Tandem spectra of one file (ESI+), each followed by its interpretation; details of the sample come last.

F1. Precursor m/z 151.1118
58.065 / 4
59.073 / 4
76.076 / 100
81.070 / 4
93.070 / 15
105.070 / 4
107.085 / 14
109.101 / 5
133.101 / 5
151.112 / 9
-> Ion formula C10H15O+; adduct and structure open. Some main peaks are unassigned, so the spectrum may be mixed. RT = 460 s

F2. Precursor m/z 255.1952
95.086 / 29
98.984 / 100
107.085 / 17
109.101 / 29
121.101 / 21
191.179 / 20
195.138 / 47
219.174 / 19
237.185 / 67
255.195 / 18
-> Ion formula C15H27O3+; adduct and structure open. (p = 1.00). RT = 470 s.
Possible structures for C15H26O3 [M+H]+ (probability): 6-Acetoxydihydrotheaspirane, CC(=O)OC1(C)CCCC(C)(C)C12CCC(C)O2, p=9%; oxacyclohexadecane-2,12-dione, O=C1CCCCCCCCCC(=O)OCCCC1, p=5%; Oxacyclohexadecane-2,13-dione, O=C1CCCCCCCCCCC(=O)OCCC1, p=4%; other, p=82%
Peaks: m/z 255.195 C15H27O3+ precursor; m/z 237.185 C15H25O2+ loss of H2O; m/z 219.174 C15H23O+ loss of 2 H2O; m/z 195.138 C12H19O2+ loss of C3H8O; m/z 191.179 C14H23+ loss of CH2O2 + H2O; m/z 121.101 C9H13+; m/z 109.101 C8H13+; m/z 107.085 C8H11+; m/z 95.086 C7H11+

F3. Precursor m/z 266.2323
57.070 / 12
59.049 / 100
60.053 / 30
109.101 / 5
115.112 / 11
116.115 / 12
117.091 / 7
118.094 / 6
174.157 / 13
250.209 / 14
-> Likely formula C13H28O4 ([M+NH4]+, ion C13H32NO4+). A better scan would help confirm this. (p = 0.92). RT = 475 s.
Peaks: m/z 117.091 C6H13O2+; m/z 115.112 C7H15O+; m/z 109.101 C8H13+; m/z 59.049 C3H7O+; m/z 57.070 C4H9+

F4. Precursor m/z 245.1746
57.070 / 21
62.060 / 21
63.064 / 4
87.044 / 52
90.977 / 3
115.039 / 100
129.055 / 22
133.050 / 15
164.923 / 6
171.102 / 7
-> Likely formula C13H24O4 ([M+H]+, ion C13H25O4+). Likely class: Fatty Acyls. (p = 0.77). RT = 485 s.
Peaks: m/z 171.102 C9H15O3+ loss of C4H10O; m/z 133.050 C5H9O4+; m/z 129.055 C6H9O3+; m/z 115.039 C5H7O3+; m/z 87.044 C4H7O2+; m/z 57.070 C4H9+

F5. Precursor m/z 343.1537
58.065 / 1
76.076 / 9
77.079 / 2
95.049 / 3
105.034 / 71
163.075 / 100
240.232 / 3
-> [M+H]+ of C20H22O5; best candidate, uncertain: Di(propylene glycol) dibenzoate, CC(COCC(C)OC(=O)c1ccccc1)OC(=O)c1ccccc1. Likely class: Benzene and substituted derivatives. (p = 0.60). RT = 486 s.
Possible structures for C20H22O5 [M+H]+ (probability): Di(propylene glycol) dibenzoate, CC(COCC(C)OC(=O)c1ccccc1)OC(=O)c1ccccc1, p=60%; 2-(2-benzoyloxypropoxy)propyl benzoate, CC(COC(=O)c1ccccc1)OCC(C)OC(=O)c1ccccc1, p=11%; 3-(3-benzoyloxypropoxy)propyl benzoate, O=C(OCCCOCCCOC(=O)c1ccccc1)c1ccccc1, p=10%; 2-(1-benzoyloxypropan-2-yloxy)propyl benzoate, CC(COC(=O)c1ccccc1)OC(C)COC(=O)c1ccccc1, p=9%; other, p=10%
Peaks: m/z 163.075 C10H11O2+; m/z 105.034 C7H5O+

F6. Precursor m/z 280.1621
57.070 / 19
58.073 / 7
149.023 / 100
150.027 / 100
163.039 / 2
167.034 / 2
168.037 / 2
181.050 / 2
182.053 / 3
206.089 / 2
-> Likely formula C16H22O4 ([M+H]+, ion C16H23O4+). Likely class: Benzene and substituted derivatives. The selected precursor is its M+1 isotope peak. (p = 0.78). RT = 487 s

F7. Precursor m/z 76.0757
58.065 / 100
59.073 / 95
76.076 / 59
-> [M+H]+ of C3H9NO; best candidate, uncertain: Trimethylamine N-oxide, C[N+](C)(C)[O-]. (p = 0.55). RT = 487 s.
Possible structures for C3H9NO [M+H]+ (probability): Trimethylamine N-oxide, C[N+](C)(C)[O-], p=55%; other, p=45%
Peaks: m/z 76.076 C3H10NO+ precursor; m/z 58.065 C3H8N+ loss of H2O

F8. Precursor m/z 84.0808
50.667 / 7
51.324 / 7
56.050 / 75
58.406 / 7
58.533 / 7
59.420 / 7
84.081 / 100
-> Likely formula C5H9N ([M+H]+, ion C5H10N+). A better scan would help confirm this. (p = 0.90). RT = 491 s.
Possible structures for C5H9N [M+H]+ (probability): Pentanenitrile, CCCCC#N, p=33%; 2-ethylcyclopropan-1-imine, CCC1CC1=N, p=9%; 1-methyl-1-azaspiro[2.2]pentane, CN1CC12CC2, p=9%; other, p=49%
Peaks: m/z 84.081 C5H10N+ precursor; m/z 56.050 C3H6N+ loss of C2H4

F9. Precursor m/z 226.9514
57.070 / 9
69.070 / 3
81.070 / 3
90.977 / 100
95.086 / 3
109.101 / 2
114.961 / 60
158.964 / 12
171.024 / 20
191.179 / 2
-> Probably not a sample metabolite as such: salt cluster ion, C3H3O6Na4+. (p = 0.97). RT = 492 s

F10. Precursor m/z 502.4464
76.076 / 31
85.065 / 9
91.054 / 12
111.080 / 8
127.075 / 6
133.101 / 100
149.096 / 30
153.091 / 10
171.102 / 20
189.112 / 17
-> Tentative composition C29H60NO5+. (p = 0.57). RT = 493 s.
Peaks: m/z 189.112 C9H17O4+; m/z 171.102 C9H15O3+; m/z 153.091 C9H13O2+; m/z 149.096 C10H13O+; m/z 133.101 C10H13+; m/z 127.075 C7H11O2+; m/z 111.080 C7H11O+; m/z 91.054 C7H7+; m/z 85.065 C5H9O+

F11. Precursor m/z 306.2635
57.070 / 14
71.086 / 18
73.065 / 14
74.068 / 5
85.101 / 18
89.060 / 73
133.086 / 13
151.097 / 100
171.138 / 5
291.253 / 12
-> Tentative composition C16H36NO4+. (p = 0.83). RT = 494 s.
Peaks: m/z 151.097 C6H15O4+; m/z 85.101 C6H13+; m/z 73.065 C4H9O+; m/z 71.086 C5H11+; m/z 57.070 C4H9+

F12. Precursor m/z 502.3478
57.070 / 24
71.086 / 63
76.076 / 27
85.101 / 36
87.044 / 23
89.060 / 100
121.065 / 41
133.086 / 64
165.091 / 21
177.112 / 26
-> Fragments with one fitting formula: 165.091 C10H13O2+, 133.086 C6H13O3+, 121.065 C8H9O+, 89.060 C4H9O2+, 87.044 C4H7O2+, 85.101 C6H13+, 76.076 C3H10NO+, 71.086 C5H11+, 57.070 C4H9+. Often a marker: 133.086 (polyethylene glycol unit), 89.060 (polyethylene glycol unit); isomers are possible. Formula candidates: C25H48N3O7+, score 0.11. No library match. RT = 497 s

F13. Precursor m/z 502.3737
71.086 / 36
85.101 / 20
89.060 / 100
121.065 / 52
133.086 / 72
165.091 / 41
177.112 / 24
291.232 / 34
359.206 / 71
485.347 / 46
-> Tentatively CCCCCCCCCc1ccc(OCCOCCOCCOCCOCCOCCO)cc1 or a related isomer (C27H48O7, [M+NH4]+). Likely class: Benzene and substituted derivatives. (p = 0.51). RT = 501 s.
Possible structures for C27H48O7 [M+NH4]+ (probability): CCCCCCC(C)(C)c1ccc(OCCOCCOCCOCCOCCOCCO)cc1, p=21%; CCCCCCCCCc1ccc(OCCOCCOCCOCCOCCOCCO)cc1, p=14%; other, p=65%
Peaks: m/z 485.347 C27H49O7+ loss of NH3; m/z 359.206 C18H31O7+; m/z 165.091 C10H13O2+; m/z 121.065 C8H9O+; m/z 85.101 C6H13+; m/z 71.086 C5H11+

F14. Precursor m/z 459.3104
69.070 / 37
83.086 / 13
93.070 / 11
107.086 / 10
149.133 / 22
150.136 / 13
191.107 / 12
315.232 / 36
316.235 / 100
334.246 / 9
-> Likely formula C28H42O5 ([M+H]+, ion C28H43O5+). Likely class: Prenol lipids. (p = 0.92). RT = 509 s.
Possible structures for C28H42O5 [M+H]+ (probability): Chaxine B, CC(C)C(C)C=CC(C)C1CCC2C(=CC(=O)OC3(C)CCC(O)CC3=O)C(=O)CCC21C, p=41%; CC(C)C(C)C=CC(C)C1CCC2C(=CC(=O)OC3CCC(C)(O)C(=O)C3)C(=O)CCC21C, p=16%; other, p=43%
Peaks: m/z 315.232 C21H31O2+; m/z 191.107 C12H15O2+; m/z 149.133 C11H17+; m/z 107.086 C8H11+; m/z 93.070 C7H9+; m/z 83.086 C6H11+; m/z 69.070 C5H9+

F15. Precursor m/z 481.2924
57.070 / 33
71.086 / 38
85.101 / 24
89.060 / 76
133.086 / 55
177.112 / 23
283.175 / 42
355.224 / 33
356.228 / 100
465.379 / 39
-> Likely formula C28H42O5 ([M+Na]+, ion C28H42NaO5+). Likely class: Prenol lipids. Another ion of the same compound would help confirm this. (p = 0.90). RT = 509 s.
Peaks: m/z 355.224 C21H32NaO3+; m/z 85.101 C6H13+; m/z 71.086 C5H11+; m/z 57.070 C4H9+

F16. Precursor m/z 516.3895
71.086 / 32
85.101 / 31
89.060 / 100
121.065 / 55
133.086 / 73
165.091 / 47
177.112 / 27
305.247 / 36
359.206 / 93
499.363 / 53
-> Tentatively CCCCCCCCCCc1ccc(OCCOCCOCCOCCOCCOCCO)cc1 or a related isomer (C28H50O7, [M+NH4]+). (p = 0.52). RT = 509 s.
Possible structures for C28H50O7 [M+NH4]+ (probability): CCCCCCCCCCc1ccc(OCCOCCOCCOCCOCCOCCO)cc1, p=30%; CCCCCCCC(C)(C)c1ccc(OCCOCCOCCOCCOCCOCCO)cc1 (in silico), p=3%; other, p=67%
Peaks: m/z 499.363 C28H51O7+ loss of NH3; m/z 359.206 C18H31O7+; m/z 165.091 C10H13O2+; m/z 121.065 C8H9O+; m/z 85.101 C6H13+; m/z 71.086 C5H11+

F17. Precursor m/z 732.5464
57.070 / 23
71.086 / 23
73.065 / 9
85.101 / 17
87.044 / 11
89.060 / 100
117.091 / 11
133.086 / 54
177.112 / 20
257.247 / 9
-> Tentatively CCCCCCCCCCCCOCCOCCOCCOCCOCCOCCOCCOCCOCCOCCOCCOCCO or a related isomer (C36H74O13, [M+NH4]+). (p = 0.53). RT = 510 s.
Possible structures for C36H74O13 [M+NH4]+ (probability): CCCCCCCCCCCCOCCOCCOCCOCCOCCOCCOCCOCCOCCOCCOCCOCCO, p=53%; other, p=47%
Peaks: m/z 257.247 C16H33O2+; m/z 177.112 C8H17O4+; m/z 133.086 C6H13O3+; m/z 117.091 C6H13O2+; m/z 89.060 C4H9O2+; m/z 87.044 C4H7O2+; m/z 85.101 C6H13+; m/z 73.065 C4H9O+; m/z 71.086 C5H11+; m/z 57.070 C4H9+

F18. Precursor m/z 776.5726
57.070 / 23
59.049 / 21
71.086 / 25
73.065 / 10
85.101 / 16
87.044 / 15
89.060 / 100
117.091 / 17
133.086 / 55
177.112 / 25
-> Likely formula C38H78O14 ([M+NH4]+, ion C38H82NO14+). (p = 0.83). RT = 510 s.
Possible structures for C38H78O14 [M+NH4]+ (probability): CCCCCCCCCCCCOCCOCCOCCOCCOCCOCCOCCOCCOCCOCCOCCOCCOCCO, p=30%; other, p=70%
Peaks: m/z 177.112 C8H17O4+; m/z 133.086 C6H13O3+; m/z 117.091 C6H13O2+; m/z 89.060 C4H9O2+; m/z 87.044 C4H7O2+; m/z 85.101 C6H13+; m/z 73.065 C4H9O+; m/z 71.086 C5H11+; m/z 59.049 C3H7O+; m/z 57.070 C4H9+

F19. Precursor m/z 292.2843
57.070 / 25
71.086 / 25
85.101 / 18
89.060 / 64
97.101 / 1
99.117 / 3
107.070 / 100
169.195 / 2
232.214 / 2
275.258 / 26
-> Tentatively 2-(2-dodecoxyethoxy)ethanol, CCCCCCCCCCCCOCCOCCO or a related isomer (C16H34O3, [M+NH4]+). Likely class: Organooxygen compounds. (p = 0.52). RT = 515 s.
Possible structures for C16H34O3 [M+NH4]+ (probability): 2-(2-dodecoxyethoxy)ethanol, CCCCCCCCCCCCOCCOCCO, p=52%; 2-[2-(10-methylundecoxy)ethoxy]ethanol, CC(C)CCCCCCCCCOCCOCCO, p=4%; 2-[2-(9-methylundecoxy)ethoxy]ethanol, CCC(C)CCCCCCCCOCCOCCO, p=3%; other, p=41%
Peaks: m/z 275.258 C16H35O3+ loss of NH3; m/z 107.070 C4H11O3+; m/z 85.101 C6H13+; m/z 71.086 C5H11+; m/z 57.070 C4H9+

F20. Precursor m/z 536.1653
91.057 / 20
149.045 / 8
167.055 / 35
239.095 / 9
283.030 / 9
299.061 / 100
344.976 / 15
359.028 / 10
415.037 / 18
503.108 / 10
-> Likely siloxane background ion. (p = 0.95). RT = 517 s

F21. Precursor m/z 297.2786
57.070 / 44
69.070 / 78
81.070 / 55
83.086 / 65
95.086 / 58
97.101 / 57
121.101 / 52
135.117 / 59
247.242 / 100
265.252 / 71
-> Tentatively the lipid FA 18:1 methyl ester (C19H36O2, [M+H]+). (p = 0.65). RT = 520 s.
Peaks: m/z 265.252 C18H33O+ loss of CH4O; m/z 247.242 C18H31+ loss of CH6O2; m/z 135.117 C10H15+; m/z 121.101 C9H13+; m/z 97.101 C7H13+; m/z 95.086 C7H11+; m/z 83.086 C6H11+; m/z 81.070 C6H9+; m/z 69.070 C5H9+; m/z 57.070 C4H9+

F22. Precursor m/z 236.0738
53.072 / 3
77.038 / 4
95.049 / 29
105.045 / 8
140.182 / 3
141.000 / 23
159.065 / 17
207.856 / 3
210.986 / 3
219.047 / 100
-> [M+NH4]+ of C12H10O2S, probably Diphenylsulfone, O=S(=O)(c1ccccc1)c1ccccc1. Likely class: Benzene and substituted derivatives. (p = 0.73). RT = 524 s.
Possible structures for C12H10O2S [M+NH4]+ (probability): Diphenylsulfone, O=S(=O)(c1ccccc1)c1ccccc1, p=73%; other, p=27%
Peaks: m/z 219.047 C12H11O2S+ loss of NH3; m/z 141.000 C6H5O2S+ (*S(=O)(=O)c1ccccc1); m/z 95.049 C6H7O+; m/z 77.038 C6H5+ phenyl

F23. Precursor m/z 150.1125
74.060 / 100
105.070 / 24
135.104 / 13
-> Likely formula C6H15NO3 ([M+H]+, ion C6H16NO3+). (p = 0.88). RT = 527 s.
Peaks: m/z 74.060 C3H8NO+ loss of C3H8O2

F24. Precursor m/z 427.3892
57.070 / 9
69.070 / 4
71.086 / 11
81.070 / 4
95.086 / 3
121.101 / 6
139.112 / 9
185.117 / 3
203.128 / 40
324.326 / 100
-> Likely formula C25H50N2O3 ([M+H]+, ion C25H51N2O3+). (p = 0.79). RT = 527 s.
Possible structures for C25H50N2O3 [M+H]+ (probability): carboxymethyl-dimethyl-[3-(octadecanoylamino)propyl]azanium, CCCCCCCCCCCCCCCCCC(=O)NCCC[N+](C)(C)CC(=O)[O-], p=53%; CC(C)CCCCCCCCCCCCCCC(=O)NCCC[N+](C)(C)CC(=O)[O-], p=3%; other, p=44%
Peaks: m/z 324.326 C21H42NO+; m/z 139.112 C9H15O+; m/z 121.101 C9H13+; m/z 81.070 C6H9+; m/z 71.086 C5H11+; m/z 69.070 C5H9+; m/z 57.070 C4H9+

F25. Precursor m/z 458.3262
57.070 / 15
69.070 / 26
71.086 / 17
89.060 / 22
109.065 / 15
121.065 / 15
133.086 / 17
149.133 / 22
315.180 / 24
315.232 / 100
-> Tentative composition C28H44NO4+. (p = 0.76). RT = 529 s.
Peaks: m/z 315.232 C21H31O2+; m/z 149.133 C11H17+; m/z 121.065 C8H9O+; m/z 109.065 C7H9O+; m/z 71.086 C5H11+; m/z 69.070 C5H9+; m/z 57.070 C4H9+

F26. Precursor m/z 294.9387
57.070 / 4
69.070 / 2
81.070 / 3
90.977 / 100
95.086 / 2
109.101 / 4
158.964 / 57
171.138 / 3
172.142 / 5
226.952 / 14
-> Likely inorganic or metal-containing ion. (p = 0.80). RT = 530 s

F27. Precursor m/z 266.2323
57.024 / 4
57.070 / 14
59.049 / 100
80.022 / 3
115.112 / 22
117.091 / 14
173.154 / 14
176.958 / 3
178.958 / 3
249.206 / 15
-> Tentatively Tri(propylene glycol) butyl ether, CCCCOCC(C)OCC(C)OCC(C)O or a related isomer (C13H28O4, [M+NH4]+). Likely class: Organooxygen compounds. (p = 0.56). RT = 530 s.
Possible structures for C13H28O4 [M+NH4]+ (probability): Tri(propylene glycol) butyl ether, CCCCOCC(C)OCC(C)OCC(C)O, p=19%; 3-[3-(3-butoxypropoxy)propoxy]propan-1-ol, CCCCOCCCOCCCOCCCO, p=14%; other, p=67%
Peaks: m/z 249.206 C13H29O4+ loss of NH3; m/z 173.154 C10H21O2+ loss of C3H11NO2; m/z 117.091 C6H13O2+; m/z 115.112 C7H15O+; m/z 59.049 C3H7O+; m/z 57.070 C4H9+

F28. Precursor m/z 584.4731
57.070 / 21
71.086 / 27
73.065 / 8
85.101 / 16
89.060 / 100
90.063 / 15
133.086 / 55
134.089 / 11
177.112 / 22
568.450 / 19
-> Tentatively CCCCCCCCCCCCCCOCCOCCOCCOCCOCCOCCOCCOCCO or a related isomer (C30H62O9, [M+NH4]+). Likely class: Organooxygen compounds. (p = 0.58). RT = 538 s.
Possible structures for C30H62O9 [M+NH4]+ (probability): CCCCCCCCCCCCCCOCCOCCOCCOCCOCCOCCOCCOCCO, p=58%; other, p=42%
Peaks: m/z 177.112 C8H17O4+; m/z 133.086 C6H13O3+; m/z 89.060 C4H9O2+; m/z 85.101 C6H13+; m/z 73.065 C4H9O+; m/z 71.086 C5H11+; m/z 57.070 C4H9+

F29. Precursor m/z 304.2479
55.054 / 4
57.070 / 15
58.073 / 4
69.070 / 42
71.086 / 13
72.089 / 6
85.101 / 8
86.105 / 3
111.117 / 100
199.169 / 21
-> [M+NH4]+ of C16H30O4; best candidate, uncertain: 2,2,4-Trimethyl-1,3-pentadienol diisobutyrate, CC(C)C(=O)OCC(C)(C)C(OC(=O)C(C)C)C(C)C. Likely class: Carboxylic acids and derivatives. (p = 0.52). RT = 538 s.
Possible structures for C16H30O4 [M+NH4]+ (probability): 2,2,4-Trimethyl-1,3-pentadienol diisobutyrate, CC(C)C(=O)OCC(C)(C)C(OC(=O)C(C)C)C(C)C, p=52%; (3-butanoyloxy-2,2,4-trimethylpentyl) butanoate, CCCC(=O)OCC(C)(C)C(OC(=O)CCC)C(C)C, p=4%; other, p=44%
Peaks: m/z 199.169 C12H23O2+; m/z 111.117 C8H15+; m/z 85.101 C6H13+; m/z 71.086 C5H11+; m/z 69.070 C5H9+; m/z 57.070 C4H9+; m/z 55.054 C4H7+

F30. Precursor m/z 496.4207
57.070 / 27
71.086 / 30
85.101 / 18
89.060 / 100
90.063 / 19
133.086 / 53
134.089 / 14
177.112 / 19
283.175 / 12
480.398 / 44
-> Tentatively 3,6,9,12,15,18-Hexaoxadotriacontan-1-ol, CCCCCCCCCCCCCCOCCOCCOCCOCCOCCOCCO or a related isomer (C26H54O7, [M+NH4]+). Likely class: Organooxygen compounds. (p = 0.54). RT = 540 s.
Possible structures for C26H54O7 [M+NH4]+ (probability): 3,6,9,12,15,18-Hexaoxadotriacontan-1-ol, CCCCCCCCCCCCCCOCCOCCOCCOCCOCCOCCO, p=54%; other, p=46%
Peaks: m/z 283.175 C12H27O7+; m/z 85.101 C6H13+; m/z 71.086 C5H11+; m/z 57.070 C4H9+

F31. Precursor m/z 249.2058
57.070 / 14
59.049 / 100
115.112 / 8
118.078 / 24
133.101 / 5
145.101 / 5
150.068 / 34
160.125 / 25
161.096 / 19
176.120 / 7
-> Likely formula C13H28O4 ([M+H]+, ion C13H29O4+). Likely class: Organooxygen compounds. (p = 0.90). RT = 545 s.
Possible structures for C13H28O4 [M+H]+ (probability): Tri(propylene glycol) butyl ether, CCCCOCC(C)OCC(C)OCC(C)O, p=11%; 2-[2-(2-butoxypropoxy)propoxy]propan-1-ol, CCCCOC(C)COC(C)COC(C)CO, p=4%; 3-[3-(3-butoxypropoxy)propoxy]propan-1-ol, CCCCOCCCOCCCOCCCO, p=3%; other, p=82%
Peaks: m/z 133.101 C10H13+; m/z 115.112 C7H15O+; m/z 59.049 C3H7O+; m/z 57.070 C4H9+

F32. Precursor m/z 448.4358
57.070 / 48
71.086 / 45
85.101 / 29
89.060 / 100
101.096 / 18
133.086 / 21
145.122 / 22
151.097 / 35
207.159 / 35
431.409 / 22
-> Likely formula C26H54O4 ([M+NH4]+, ion C26H58NO4+). Likely class: Organooxygen compounds. (p = 0.84). RT = 548 s.
Possible structures for C26H54O4 [M+NH4]+ (probability): 2-[2-(2-icosoxyethoxy)ethoxy]ethanol, CCCCCCCCCCCCCCCCCCCCOCCOCCOCCO, p=49%; 1-[2-[2-(2-decoxyethoxy)ethoxy]ethoxy]decane, CCCCCCCCCCOCCOCCOCCOCCCCCCCCCC, p=7%; CC(C)CCCC(C)CCOCCOCCOCCOCCC(C)CCCC(C)C, p=5%; CC(C)CCCC(C)CCCC(C)CCCC(C)CCOCCOCCOCCO, p=5%; other, p=34%
Peaks: m/z 431.409 C26H55O4+ loss of NH3; m/z 207.159 C10H23O4+; m/z 151.097 C6H15O4+; m/z 145.122 C8H17O2+; m/z 101.096 C6H13O+; m/z 85.101 C6H13+; m/z 71.086 C5H11+; m/z 57.070 C4H9+

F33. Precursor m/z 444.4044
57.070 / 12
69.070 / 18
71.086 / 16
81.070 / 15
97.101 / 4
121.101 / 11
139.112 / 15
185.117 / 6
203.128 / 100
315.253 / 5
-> Likely formula C26H50O4 ([M+NH4]+, ion C26H54NO4+). Likely class: Fatty Acyls. (p = 0.86). RT = 550 s.
Possible structures for C26H50O4 [M+NH4]+ (probability): Dioctyl sebacate, CCCCCCCCOC(=O)CCCCCCCCC(=O)OCCCCCCCC, p=47%; bis(6-methylheptyl) decanedioate, CC(C)CCCCCOC(=O)CCCCCCCCC(=O)OCCCCCC(C)C, p=9%; other, p=44%
Peaks: m/z 315.253 C18H35O4+; m/z 203.128 C10H19O4+; m/z 185.117 C10H17O3+; m/z 139.112 C9H15O+; m/z 121.101 C9H13+; m/z 97.101 C7H13+; m/z 81.070 C6H9+; m/z 71.086 C5H11+; m/z 69.070 C5H9+; m/z 57.070 C4H9+

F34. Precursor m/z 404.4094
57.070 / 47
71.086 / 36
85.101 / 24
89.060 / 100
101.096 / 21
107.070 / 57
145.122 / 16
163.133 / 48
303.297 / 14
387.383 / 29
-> Tentatively 2-(2-icosoxyethoxy)ethanol, CCCCCCCCCCCCCCCCCCCCOCCOCCO or a related isomer (C24H50O3, [M+NH4]+). (p = 0.62). RT = 551 s.
Possible structures for C24H50O3 [M+NH4]+ (probability): 2-(2-icosoxyethoxy)ethanol, CCCCCCCCCCCCCCCCCCCCOCCOCCO, p=62%; other, p=38%
Peaks: m/z 387.383 C24H51O3+ loss of NH3; m/z 163.133 C8H19O3+; m/z 145.122 C8H17O2+; m/z 107.070 C4H11O3+; m/z 101.096 C6H13O+; m/z 85.101 C6H13+; m/z 71.086 C5H11+; m/z 57.070 C4H9+

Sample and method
MS platform: Q Exactive HF
Sample: method: reverse phase, positive mode, data dependent acquisition, Q Exactive HF; run type: pooled QC
Study: Komagataella phaffii metabolites RP MeOH
Tags: yeast, RP, metabolites
Repository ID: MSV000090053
